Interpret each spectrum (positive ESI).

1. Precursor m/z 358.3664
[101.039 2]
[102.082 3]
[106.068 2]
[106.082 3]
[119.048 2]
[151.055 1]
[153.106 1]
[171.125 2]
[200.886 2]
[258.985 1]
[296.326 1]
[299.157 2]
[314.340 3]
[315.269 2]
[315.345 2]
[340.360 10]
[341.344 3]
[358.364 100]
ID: Assigned ions: 341.344 C22H45O2+, 340.360 C22H46NO+, 314.340 C20H44NO+. Ion formula probably C22H48NO2+. Retention time: 6.1 min.

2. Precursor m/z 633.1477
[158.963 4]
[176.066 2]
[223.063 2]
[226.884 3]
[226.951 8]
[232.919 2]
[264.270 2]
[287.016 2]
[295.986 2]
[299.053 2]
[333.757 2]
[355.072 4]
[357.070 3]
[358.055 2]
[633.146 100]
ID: Likely siloxane background ion. This scan alone may not settle the call. Retention time: 8.1 min.

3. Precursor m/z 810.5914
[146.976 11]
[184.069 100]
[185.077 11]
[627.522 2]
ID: Ion formula probably C46H85NO8P+. This scan alone may not settle the call. Retention time: 8.2 min.

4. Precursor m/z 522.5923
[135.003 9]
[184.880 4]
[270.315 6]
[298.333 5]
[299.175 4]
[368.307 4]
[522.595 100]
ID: Ion formula probably C36H76N+. This scan alone may not settle the call. Retention time: 8.3 min.

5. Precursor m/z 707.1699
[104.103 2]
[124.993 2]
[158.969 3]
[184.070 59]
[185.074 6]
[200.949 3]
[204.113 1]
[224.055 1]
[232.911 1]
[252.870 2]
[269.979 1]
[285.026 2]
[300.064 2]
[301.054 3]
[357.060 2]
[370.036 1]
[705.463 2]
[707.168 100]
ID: Likely siloxane background ion. This scan alone may not settle the call. Retention time: 8.5 min.

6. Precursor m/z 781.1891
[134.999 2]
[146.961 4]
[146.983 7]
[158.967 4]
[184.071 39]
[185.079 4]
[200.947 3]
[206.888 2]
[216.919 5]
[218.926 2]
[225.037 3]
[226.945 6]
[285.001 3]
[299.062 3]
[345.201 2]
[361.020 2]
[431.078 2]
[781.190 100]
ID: Likely siloxane background ion. This scan alone may not settle the call. Retention time: 8.9 min.

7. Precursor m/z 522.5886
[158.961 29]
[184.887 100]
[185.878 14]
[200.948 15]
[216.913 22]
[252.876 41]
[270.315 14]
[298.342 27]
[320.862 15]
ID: Likely inorganic or metal-containing ion. Retention time: 8.9 min.

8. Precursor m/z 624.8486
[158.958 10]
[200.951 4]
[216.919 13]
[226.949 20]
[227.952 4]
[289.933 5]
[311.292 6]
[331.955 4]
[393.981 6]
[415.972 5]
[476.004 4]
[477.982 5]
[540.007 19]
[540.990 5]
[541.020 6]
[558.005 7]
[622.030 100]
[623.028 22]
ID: Likely inorganic or metal-containing ion. This scan alone may not settle the call. Retention time: 9.2 min.

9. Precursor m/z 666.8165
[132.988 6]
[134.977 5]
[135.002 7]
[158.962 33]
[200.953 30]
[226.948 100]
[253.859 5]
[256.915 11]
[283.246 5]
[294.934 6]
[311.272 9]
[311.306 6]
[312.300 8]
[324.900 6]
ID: Likely inorganic or metal-containing ion. Retention time: 9.2 min.

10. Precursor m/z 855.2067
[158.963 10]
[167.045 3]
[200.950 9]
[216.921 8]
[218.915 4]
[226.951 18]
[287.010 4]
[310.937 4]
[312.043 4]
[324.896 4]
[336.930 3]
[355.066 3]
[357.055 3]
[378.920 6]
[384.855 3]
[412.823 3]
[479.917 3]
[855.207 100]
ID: Ion formula probably C42H40NaO18+. This scan alone may not settle the call. Retention time: 9.3 min.

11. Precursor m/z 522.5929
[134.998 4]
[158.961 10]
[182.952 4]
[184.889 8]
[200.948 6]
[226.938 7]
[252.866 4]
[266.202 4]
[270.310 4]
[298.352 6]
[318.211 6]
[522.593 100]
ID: Ion formula probably C36H76N+. This scan alone may not settle the call. Retention time: 9.3 min.

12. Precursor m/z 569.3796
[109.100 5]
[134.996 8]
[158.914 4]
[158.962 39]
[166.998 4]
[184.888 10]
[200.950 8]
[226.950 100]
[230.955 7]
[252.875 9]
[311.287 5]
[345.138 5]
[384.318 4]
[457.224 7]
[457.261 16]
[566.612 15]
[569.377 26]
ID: Ion formula probably C33H54NaO6+. This ion alone may not settle the call. Much of the strong signal is not assigned to this ion. Retention time: 9.4 min.

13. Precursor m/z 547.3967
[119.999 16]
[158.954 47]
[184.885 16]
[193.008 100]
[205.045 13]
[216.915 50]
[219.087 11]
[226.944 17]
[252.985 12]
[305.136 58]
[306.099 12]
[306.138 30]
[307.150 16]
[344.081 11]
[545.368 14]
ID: Assigned ions: 305.136 C17H21O5+, 219.087 C9H15O6+. Likely formula C33H54O6 ([M+H]+, ion C33H55O6+). Much of the strong signal is not assigned to this ion. Retention time: 9.4 min.

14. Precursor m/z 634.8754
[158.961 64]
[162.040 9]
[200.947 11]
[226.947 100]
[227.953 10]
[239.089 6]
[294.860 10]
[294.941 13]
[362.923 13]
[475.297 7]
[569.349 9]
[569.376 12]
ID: Likely inorganic or metal-containing ion. Retention time: 9.4 min.

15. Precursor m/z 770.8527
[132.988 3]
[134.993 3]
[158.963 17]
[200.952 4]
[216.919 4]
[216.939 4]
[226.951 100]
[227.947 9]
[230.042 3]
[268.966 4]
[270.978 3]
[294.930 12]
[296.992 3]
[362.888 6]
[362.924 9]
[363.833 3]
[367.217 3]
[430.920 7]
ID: Reads as salt cluster ion (C11H7O18F6Na10+). Retention time: 9.6 min.

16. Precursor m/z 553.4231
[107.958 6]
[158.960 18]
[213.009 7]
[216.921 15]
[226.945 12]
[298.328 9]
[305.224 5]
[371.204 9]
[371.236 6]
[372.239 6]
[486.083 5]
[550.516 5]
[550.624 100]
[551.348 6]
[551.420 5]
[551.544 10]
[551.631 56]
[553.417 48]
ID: Ion formula probably C34H58NaO4+. This scan alone may not settle the call. Much of the strong signal is not assigned to this ion. Retention time: 9.6 min.

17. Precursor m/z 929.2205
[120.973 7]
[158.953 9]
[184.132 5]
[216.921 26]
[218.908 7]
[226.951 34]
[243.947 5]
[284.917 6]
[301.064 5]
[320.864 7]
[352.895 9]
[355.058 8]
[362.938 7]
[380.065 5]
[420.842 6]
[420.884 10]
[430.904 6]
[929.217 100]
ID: Likely siloxane background ion. This scan alone may not settle the call. Retention time: 9.7 min.

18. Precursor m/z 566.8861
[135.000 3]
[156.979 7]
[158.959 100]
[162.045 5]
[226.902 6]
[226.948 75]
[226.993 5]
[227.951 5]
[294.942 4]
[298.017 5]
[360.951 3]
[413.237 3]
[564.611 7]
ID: Reads as salt cluster ion (C8O8F12Na5+). Retention time: 9.7 min.

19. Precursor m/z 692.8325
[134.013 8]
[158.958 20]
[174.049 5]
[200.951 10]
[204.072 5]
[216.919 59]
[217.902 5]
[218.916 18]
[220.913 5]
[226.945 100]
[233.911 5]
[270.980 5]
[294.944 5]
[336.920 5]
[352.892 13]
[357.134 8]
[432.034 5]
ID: Likely inorganic or metal-containing ion. Retention time: 9.7 min.

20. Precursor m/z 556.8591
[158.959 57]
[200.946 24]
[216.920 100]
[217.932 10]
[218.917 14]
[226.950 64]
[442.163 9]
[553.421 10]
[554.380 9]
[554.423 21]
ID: Likely inorganic or metal-containing ion. Retention time: 9.8 min.

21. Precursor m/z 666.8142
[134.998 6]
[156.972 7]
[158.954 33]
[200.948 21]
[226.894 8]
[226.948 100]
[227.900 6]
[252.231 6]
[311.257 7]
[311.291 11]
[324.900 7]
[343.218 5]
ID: Likely inorganic or metal-containing ion. This scan alone may not settle the call. Retention time: 10.0 min.

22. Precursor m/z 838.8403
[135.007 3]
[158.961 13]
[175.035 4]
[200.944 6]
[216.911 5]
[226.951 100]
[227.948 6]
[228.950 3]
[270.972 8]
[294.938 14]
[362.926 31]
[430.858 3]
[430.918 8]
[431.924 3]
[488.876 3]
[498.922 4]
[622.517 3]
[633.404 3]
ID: Reads as salt cluster ion (C12H8O20F6Na11+). Retention time: 10.1 min.

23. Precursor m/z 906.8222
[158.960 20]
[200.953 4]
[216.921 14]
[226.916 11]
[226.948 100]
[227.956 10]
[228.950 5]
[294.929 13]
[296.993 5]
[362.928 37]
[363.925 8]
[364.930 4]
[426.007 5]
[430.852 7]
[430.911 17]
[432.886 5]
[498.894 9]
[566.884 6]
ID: Reads as salt cluster ion (C13H13O26Na14+). Retention time: 10.3 min.

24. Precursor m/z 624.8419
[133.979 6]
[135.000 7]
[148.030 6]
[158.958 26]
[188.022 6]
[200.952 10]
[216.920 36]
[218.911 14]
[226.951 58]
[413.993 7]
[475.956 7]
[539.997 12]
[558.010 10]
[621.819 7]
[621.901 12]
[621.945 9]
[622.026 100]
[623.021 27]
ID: Likely inorganic or metal-containing ion. Retention time: 10.4 min.

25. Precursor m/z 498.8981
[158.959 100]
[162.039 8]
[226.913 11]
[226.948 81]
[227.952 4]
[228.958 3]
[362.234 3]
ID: Likely inorganic or metal-containing ion. Retention time: 10.5 min.

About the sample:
Instrument: maXis
Method: positive mode LC-MS/MS, maXis
Run type: blank
Project: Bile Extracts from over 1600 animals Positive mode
Tags: Bile Acids, Animals, Bile Salts
Accession: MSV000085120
